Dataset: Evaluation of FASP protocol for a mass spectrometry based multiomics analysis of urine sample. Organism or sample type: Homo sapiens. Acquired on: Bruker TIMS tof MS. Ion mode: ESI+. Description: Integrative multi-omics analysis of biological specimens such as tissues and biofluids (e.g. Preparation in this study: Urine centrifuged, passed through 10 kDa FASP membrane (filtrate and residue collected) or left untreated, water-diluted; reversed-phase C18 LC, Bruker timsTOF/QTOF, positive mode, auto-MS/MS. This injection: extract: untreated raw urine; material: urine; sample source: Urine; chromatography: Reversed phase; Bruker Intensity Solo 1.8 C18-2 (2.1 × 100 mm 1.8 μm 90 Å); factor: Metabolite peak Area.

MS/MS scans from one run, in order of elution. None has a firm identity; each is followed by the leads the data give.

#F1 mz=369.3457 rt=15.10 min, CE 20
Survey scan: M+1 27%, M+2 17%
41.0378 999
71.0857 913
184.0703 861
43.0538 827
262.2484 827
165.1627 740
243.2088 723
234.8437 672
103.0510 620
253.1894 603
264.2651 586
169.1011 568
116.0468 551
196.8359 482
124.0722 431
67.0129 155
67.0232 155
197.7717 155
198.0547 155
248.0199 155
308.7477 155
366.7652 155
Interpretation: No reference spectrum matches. No confident formula. Low-mass fragments fit 71.0857 C5H11+, 43.0538 C3H7+, 41.0378 C3H5+.

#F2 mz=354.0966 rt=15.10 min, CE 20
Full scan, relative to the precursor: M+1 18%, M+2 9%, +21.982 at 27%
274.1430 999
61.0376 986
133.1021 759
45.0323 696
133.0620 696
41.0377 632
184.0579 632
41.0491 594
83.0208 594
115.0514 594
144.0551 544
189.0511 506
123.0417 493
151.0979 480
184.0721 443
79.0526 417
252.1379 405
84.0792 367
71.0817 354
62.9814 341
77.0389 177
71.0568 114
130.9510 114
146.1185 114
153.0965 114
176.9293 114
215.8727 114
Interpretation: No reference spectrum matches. No confident formula. Mass differences fit SO3 to 274.1430. Low-mass fragments fit 146.1185 C7H16NO2+, 84.0792 C5H10N+, 45.0323 C2H5O+, 41.0377 C3H5+. Commonly read as 84.0792 (lysine or pipecolate immonium), though other structures fit.

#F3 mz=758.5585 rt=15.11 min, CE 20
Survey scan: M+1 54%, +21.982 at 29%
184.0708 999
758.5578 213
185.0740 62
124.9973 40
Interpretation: Probably PC 34:2, C42H80NO8P, as [M+H]+. A better scan would help confirm this. Estimated probability 0.78.
Peaks:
  758.5578 = precursor
  184.0708 = C5H15NO4P+
  124.9973 = C2H6O4P+

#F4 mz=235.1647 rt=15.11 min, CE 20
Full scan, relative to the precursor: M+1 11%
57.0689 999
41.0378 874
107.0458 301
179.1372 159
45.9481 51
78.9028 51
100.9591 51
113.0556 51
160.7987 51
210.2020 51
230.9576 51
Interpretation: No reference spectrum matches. Candidate ion formulas, none certain: C10H23N2O4+ (score 0.38, explains 65%); C13H24NaO2+ (score 0.09, explains 61%). Low-mass fragments fit 57.0689 C4H9+, 41.0378 C3H5+.

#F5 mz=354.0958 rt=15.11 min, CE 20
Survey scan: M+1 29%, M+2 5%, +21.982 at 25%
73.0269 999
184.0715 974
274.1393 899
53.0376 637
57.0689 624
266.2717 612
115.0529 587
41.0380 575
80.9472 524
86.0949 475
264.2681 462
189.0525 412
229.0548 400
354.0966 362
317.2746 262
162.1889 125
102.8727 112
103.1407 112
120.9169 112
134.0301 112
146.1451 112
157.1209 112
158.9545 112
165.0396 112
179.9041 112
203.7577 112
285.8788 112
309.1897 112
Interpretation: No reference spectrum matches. Candidate ion formulas, none certain: C16H20NO6S+ (score 0.10, explains 68%). Mass differences fit SO3 to 274.1393. Low-mass fragments fit 86.0949 C5H12N+, 73.0269 C3H5O2+, 57.0689 C4H9+, 41.0380 C3H5+.

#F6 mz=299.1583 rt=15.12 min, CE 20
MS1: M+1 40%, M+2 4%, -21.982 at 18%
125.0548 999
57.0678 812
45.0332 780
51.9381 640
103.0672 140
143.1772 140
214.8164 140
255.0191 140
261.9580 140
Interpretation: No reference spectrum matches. No confident formula. Low-mass fragments fit 143.1772 C10H23+, 57.0678 C4H9+, 45.0332 C2H5O+.

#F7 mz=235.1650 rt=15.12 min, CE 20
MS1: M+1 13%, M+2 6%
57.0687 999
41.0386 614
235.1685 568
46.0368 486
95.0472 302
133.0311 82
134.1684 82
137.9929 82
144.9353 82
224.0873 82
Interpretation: Ion C15H23O2+, likely [M+H]+ of C15H22O2; structure open. A better scan would help confirm this. Estimated probability 0.93.
Peaks:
  235.1685 = precursor
  95.0472 = C6H7O+ (loss of C9H16O)
  57.0687 = C4H9+ (loss of C11H14O2)
  41.0386 = C3H5+ (loss of C12H18O2)
Structure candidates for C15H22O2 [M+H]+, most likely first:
  18% 3,5-Ditert-butyl-4-hydroxybenzaldehyde, CC(C)(C)c1cc(C=O)cc(C(C)(C)C)c1O
  7% 3,5-Di-tert-butylsalicylaldehyde, CC(C)(C)c1cc(C=O)c(O)c(C(C)(C)C)c1
  75% not listed

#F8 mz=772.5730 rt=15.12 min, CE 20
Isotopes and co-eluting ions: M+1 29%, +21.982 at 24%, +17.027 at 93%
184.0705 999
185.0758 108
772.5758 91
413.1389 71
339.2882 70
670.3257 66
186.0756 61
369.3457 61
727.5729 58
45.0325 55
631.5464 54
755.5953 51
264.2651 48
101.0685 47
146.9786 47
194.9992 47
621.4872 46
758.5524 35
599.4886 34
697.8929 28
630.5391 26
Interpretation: Best ion formula, uncertain: C43H83NO8P+. Likely class: Glycerophospholipids. A better scan would help confirm this. Estimated probability 0.79.
Peaks:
  772.5758 = precursor
  369.3457 = C27H45+
  339.2882 = C21H39O3+
  264.2651 = C18H34N+
  184.0705 = C5H15NO4P+
  45.0325 = C2H5O+

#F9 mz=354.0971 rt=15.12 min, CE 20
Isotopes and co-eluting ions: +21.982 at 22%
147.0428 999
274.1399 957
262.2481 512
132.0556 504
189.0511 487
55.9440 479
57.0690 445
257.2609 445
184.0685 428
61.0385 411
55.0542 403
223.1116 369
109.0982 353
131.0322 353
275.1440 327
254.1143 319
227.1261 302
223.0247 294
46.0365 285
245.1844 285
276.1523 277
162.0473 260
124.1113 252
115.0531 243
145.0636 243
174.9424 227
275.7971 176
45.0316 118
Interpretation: Best ion formula, uncertain: C16H20NO6S+. The call may need more than this one scan. Estimated probability 0.61.
Peaks:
  274.1399 = C16H20NO3+ (loss of SO3)
  254.1143 = C16H16NO2+ (loss of H4O4S)
  223.1116 = C13H19OS+ (loss of C3HNO5)
  147.0428 = C9H7O2+
  145.0636 = C10H9O+
  131.0322 = C5H7O4+
  124.1113 = C8H14N+
  115.0531 = C9H7+
  57.0690 = C4H9+
  55.0542 = C4H7+
  45.0316 = C2H5O+

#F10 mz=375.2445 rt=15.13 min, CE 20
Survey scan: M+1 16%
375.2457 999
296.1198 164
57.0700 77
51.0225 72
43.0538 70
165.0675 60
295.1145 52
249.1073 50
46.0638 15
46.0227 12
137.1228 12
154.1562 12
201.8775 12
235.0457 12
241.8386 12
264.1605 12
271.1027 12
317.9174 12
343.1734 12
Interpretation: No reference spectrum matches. No confident formula. Low-mass fragments fit 57.0700 C4H9+, 46.0638 C2H8N+, 43.0538 C3H7+.

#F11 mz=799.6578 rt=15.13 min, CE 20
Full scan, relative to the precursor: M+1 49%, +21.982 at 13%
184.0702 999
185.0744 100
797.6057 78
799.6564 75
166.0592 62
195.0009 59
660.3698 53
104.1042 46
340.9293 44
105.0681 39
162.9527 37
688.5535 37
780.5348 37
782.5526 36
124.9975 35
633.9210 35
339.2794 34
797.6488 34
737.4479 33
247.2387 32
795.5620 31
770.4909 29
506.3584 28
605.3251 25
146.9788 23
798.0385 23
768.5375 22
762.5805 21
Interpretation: Probably SM 41:2;O2, C46H91N2O6P, as [M+H]+. Estimated probability 0.75.
Peaks:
  799.6564 = precursor
  184.0702 = C5H15NO4P+

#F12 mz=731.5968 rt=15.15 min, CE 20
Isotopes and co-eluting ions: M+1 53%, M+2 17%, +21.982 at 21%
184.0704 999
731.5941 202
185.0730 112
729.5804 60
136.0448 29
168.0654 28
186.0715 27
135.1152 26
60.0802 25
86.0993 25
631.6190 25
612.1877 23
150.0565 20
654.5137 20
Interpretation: Composition C41H84N2O6P+; not identified further. A better scan would help confirm this. Estimated probability 0.94.
Peaks:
  731.5941 = precursor
  184.0704 = C5H15NO4P+

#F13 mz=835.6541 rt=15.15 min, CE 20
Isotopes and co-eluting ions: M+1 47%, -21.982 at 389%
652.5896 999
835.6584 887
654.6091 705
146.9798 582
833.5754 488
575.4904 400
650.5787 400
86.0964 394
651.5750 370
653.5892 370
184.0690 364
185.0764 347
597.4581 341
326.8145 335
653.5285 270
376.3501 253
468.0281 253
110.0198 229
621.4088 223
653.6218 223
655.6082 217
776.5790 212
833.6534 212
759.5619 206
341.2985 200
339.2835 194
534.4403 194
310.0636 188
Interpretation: Probably SM 42:2;O2, C47H93N2O6P, as [M+Na]+. Another ion of the same compound would help confirm this. Estimated probability 0.81.
Peaks:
  835.6584 = precursor
  376.3501 = C23H47NNaO+
  339.2835 = C19H40NaO3+
  110.0198 = C3H5NNaO2+
  86.0964 = C5H12N+

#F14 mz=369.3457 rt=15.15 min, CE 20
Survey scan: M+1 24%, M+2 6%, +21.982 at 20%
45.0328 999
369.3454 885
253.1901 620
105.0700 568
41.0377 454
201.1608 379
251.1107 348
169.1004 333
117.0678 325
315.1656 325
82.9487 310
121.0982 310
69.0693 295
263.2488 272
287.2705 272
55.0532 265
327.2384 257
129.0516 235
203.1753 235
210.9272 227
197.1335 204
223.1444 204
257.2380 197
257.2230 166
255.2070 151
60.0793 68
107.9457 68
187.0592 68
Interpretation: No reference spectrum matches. No confident formula. Low-mass fragments fit 69.0693 C5H9+, 60.0793 C3H10N+, 55.0532 C4H7+, 45.0328 C2H5O+, 41.0377 C3H5+.

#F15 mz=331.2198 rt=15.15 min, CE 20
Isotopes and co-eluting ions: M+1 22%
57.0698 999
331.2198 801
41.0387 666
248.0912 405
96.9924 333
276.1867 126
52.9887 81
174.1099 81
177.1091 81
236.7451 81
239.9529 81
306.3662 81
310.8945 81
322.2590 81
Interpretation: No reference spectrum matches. No confident formula. Low-mass fragments fit 57.0698 C4H9+, 41.0387 C3H5+.

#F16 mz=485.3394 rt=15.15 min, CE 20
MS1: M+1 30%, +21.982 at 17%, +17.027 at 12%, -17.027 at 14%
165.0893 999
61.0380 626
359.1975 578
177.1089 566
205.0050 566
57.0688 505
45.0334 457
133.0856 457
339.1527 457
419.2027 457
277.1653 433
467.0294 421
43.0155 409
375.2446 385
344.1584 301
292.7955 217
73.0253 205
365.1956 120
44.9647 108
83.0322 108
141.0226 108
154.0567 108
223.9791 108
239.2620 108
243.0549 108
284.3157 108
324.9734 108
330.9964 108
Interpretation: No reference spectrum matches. No confident formula. Low-mass fragments fit 57.0688 C4H9+, 45.0334 C2H5O+.

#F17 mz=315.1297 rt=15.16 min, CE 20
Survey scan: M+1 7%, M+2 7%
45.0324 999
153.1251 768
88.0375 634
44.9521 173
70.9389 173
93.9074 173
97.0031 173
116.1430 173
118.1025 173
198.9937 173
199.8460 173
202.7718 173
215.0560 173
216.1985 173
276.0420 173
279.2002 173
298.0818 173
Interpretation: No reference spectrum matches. Candidate ion formulas, none certain: C17H19N2O4+ (score 0.11, explains 46%). Low-mass fragments fit 116.1430 C7H18N+, 88.0375 C3H6NO2+, 45.0324 C2H5O+.

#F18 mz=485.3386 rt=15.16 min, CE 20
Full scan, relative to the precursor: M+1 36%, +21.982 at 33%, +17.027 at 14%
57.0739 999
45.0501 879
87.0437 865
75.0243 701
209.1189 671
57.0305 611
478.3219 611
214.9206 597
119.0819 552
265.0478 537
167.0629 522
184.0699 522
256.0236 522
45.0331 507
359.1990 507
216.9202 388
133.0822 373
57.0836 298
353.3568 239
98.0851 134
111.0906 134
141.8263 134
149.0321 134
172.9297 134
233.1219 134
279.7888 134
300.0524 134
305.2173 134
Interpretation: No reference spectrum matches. No confident formula. Low-mass fragments fit 87.0437 C4H7O2+, 45.0331 C2H5O+.

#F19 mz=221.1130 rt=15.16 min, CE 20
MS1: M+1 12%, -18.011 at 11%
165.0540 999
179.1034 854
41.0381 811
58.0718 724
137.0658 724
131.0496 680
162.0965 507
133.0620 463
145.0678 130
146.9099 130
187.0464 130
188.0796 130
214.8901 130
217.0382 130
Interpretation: Composition C13H17O3+; not identified further. A better scan would help confirm this. Much of the strong signal is not assigned to this ion.
